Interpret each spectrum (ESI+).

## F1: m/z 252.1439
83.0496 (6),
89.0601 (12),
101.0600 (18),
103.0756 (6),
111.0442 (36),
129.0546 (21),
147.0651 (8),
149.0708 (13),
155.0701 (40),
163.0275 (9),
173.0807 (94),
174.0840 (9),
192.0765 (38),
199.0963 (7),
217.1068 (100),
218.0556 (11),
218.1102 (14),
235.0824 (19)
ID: [M+NH4]+ of C10H18O6; a weak lead is 6-[2-(2-hydroxyethoxy)ethoxy]-6-oxohexanoic acid, O=C(O)CCCCC(=O)OCCOCCO or something close to it. Confidence 0.52. RT = 1.8 min.
Structure candidates for C10H18O6 [M+NH4]+, most likely first: 0.41 6-[2-(2-hydroxyethoxy)ethoxy]-6-oxohexanoic acid, O=C(O)CCCCC(=O)OCCOCCO; 0.22 bis(2-hydroxyethyl) hexanedioate, O=C(CCCCC(=O)OCCO)OCCO; 0.04 bis(2-hydroxyethyl) 3-methylpentanedioate, CC(CC(=O)OCCO)CC(=O)OCCO; 0.33 something else
Peak formulas, by exact mass: m/z 83.0496 C5H7O+; m/z 89.0601 C4H9O2+; m/z 101.0600 C5H9O2+; m/z 103.0756 C5H11O2+; m/z 111.0442 C6H7O2+; m/z 129.0546 C6H9O3+; m/z 147.0651 C6H11O4+; m/z 199.0963 C10H15O4+ (loss of 2 H2O + NH3); m/z 217.1068 C10H17O5+ (loss of H2O + NH3)

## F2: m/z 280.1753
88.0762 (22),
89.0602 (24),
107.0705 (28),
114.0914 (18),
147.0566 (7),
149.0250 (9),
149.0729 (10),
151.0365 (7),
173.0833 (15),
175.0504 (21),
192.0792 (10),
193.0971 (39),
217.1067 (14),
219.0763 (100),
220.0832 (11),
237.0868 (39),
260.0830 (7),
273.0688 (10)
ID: Ion formula probably C12H26NO6+. A better scan would help confirm this. Much of the strong signal is not assigned to this ion. RT = 1.8 min

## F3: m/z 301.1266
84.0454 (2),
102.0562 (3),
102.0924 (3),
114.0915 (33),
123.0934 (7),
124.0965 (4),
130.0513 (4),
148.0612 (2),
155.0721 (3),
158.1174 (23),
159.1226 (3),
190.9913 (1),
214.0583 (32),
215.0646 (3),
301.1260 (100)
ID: Ion C13H18N4NaO3+, likely [M+Na]+ of C13H18N4O3; structure open. Another ion of the same compound would help confirm this. Confidence 0.79. RT = 1.9 min.
Peak formulas, by exact mass: m/z 84.0454 C4H6NO+; m/z 102.0562 C4H8NO2+; m/z 102.0924 C5H12NO+; m/z 114.0915 C6H12NO+; m/z 123.0934 C7H11N2+; m/z 130.0513 C5H8NO3+; m/z 158.1174 C8H16NO2+; m/z 214.0583 C9H9N3NaO2+ (loss of C4H9NO); m/z 301.1260 precursor

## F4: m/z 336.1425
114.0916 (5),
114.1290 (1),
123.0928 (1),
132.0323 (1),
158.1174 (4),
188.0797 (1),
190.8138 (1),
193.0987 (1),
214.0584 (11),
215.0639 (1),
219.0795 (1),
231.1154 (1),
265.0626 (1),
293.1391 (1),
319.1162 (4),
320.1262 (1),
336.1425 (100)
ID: Ion C16H19N5NaO2+, likely [M+Na]+ of C16H19N5O2; structure open. Confidence 0.87. RT = 2.0 min.
Peak formulas, by exact mass: m/z 114.0916 C6H12NO+; m/z 123.0928 C7H11N2+; m/z 158.1174 C8H16NO2+; m/z 188.0797 C8H11N3NaO+; m/z 214.0584 C9H9N3NaO2+; m/z 231.1154 C13H15N2O2+; m/z 293.1391 C15H18N4NaO+ (loss of HNCO); m/z 319.1162 C16H16N4NaO2+ (loss of NH3); m/z 336.1425 precursor

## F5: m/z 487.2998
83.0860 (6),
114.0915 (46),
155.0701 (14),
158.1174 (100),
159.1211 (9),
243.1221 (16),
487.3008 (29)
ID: By mass alone: 83.0860 C6H11+. Formula candidates: C28H43N2O3S+ (score 0.13, explains 92%); C24H43N2O8+ (score 0.08, explains 88%). RT = 2.0 min

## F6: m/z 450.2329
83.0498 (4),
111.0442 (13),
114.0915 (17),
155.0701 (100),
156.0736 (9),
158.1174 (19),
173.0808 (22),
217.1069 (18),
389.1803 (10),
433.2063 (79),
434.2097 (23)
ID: Likely 1,4,7,14,17,20-hexaoxacyclohexacosane-8,13,21,26-tetrone, O=C1CCCCC(=O)OCCOCCOC(=O)CCCCC(=O)OCCOCCO1 (C20H32O10, [M+NH4]+). Class: Carboxylic acids and derivatives. Confidence 0.73. RT = 2.0 min.
Structure candidates for C20H32O10 [M+NH4]+, most likely first: 0.73 1,4,7,14,17,20-hexaoxacyclohexacosane-8,13,21,26-tetrone, O=C1CCCCC(=O)OCCOCCOC(=O)CCCCC(=O)OCCOCCO1; 0.27 something else
Peak formulas, by exact mass: m/z 83.0498 C5H7O+; m/z 111.0442 C6H7O2+; m/z 158.1174 C8H16NO2+; m/z 217.1069 C10H17O5+; m/z 389.1803 C18H29O9+ (loss of C2H7NO); m/z 433.2063 C20H33O10+ (loss of NH3)

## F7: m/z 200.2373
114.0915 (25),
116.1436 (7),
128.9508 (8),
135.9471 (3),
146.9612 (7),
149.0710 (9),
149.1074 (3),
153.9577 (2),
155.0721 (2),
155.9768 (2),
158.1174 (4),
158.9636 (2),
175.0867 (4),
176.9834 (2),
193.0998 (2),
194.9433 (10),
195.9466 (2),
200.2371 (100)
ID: Ion formula probably C13H30N+. RT = 2.0 min

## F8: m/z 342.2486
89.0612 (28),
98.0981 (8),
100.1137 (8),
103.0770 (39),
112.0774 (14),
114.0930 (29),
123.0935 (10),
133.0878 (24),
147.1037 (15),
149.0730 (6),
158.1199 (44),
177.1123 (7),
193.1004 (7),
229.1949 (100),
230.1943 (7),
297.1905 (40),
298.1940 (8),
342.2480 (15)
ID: Ion formula probably C15H36NO7+. A better scan would help confirm this. Confidence 0.77. RT = 2.0 min.
Peak formulas, by exact mass: m/z 89.0612 C4H9O2+; m/z 103.0770 C5H11O2+; m/z 133.0878 C6H13O3+; m/z 177.1123 C8H17O4+; m/z 297.1905 C13H29O7+ (loss of C2H7N); m/z 342.2480 precursor

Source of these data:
Source: Homo sapiens
Acquired on: Q Exactive
Preparation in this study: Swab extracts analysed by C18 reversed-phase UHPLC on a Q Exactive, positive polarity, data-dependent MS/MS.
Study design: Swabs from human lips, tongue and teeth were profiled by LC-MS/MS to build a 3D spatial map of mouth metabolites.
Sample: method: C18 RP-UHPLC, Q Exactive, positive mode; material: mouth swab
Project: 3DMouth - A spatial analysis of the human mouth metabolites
Tags: Human, Swab, Mouth, Teeth
